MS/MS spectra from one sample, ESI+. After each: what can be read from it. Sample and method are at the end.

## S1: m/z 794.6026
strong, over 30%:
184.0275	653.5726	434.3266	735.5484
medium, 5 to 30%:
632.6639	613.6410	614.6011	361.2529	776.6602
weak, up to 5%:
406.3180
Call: Ion formula probably C46H85NO7P+. Likely class: Glycerophospholipids. A better scan would help confirm this. Estimated probability 0.84. Elutes at 55.5 min.
Peak assignments: m/z 184.0275 C8H9O3P+•

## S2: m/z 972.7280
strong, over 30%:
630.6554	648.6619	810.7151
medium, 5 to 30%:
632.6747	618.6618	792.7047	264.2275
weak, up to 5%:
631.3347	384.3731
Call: Ion formula probably C54H102NO13+. Likely class: Sphingolipids. A better scan would help confirm this. Estimated probability 0.84. Elutes at 55.7 min.
Peak assignments: m/z 810.7151 C49H96NO7+; m/z 792.7047 C49H94NO6+; m/z 648.6619 C43H86NO2+

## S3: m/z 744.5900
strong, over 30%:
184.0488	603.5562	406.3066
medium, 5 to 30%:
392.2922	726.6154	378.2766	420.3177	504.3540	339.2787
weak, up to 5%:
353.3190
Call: Ion formula probably C42H83NO7P+. A better scan would help confirm this. Estimated probability 0.57. Elutes at 55.4 min.
Peak assignments: m/z 603.5562 C39H73NO3+•

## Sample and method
Source: Homo sapiens
Acquired on: LTQ Orbitrap Velos
Preparation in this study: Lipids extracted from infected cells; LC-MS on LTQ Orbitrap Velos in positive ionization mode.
Time: 48 h post-infection
Dose: MOI 5
Method: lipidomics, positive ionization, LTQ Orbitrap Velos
Material: cells
Treatment: icSARS-CoV infection
Strain: 2B4
Study: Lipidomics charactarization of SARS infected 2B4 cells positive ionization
Tags: proteomics
Accession: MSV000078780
